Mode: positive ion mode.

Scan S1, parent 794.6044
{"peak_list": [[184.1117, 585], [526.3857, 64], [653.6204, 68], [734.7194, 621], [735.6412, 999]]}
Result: Ion formula probably C44H86NNaO7P+. A better scan would help confirm this. RT 21.7 min.

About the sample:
Organism or sample type: Homo sapiens
Instrument: LTQ Velos ETD
Study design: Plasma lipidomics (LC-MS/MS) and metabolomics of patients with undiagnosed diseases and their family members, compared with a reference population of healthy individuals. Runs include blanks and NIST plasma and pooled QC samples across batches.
Material: blood plasma
Method: LC-MS/MS lipidomics, positive mode
Data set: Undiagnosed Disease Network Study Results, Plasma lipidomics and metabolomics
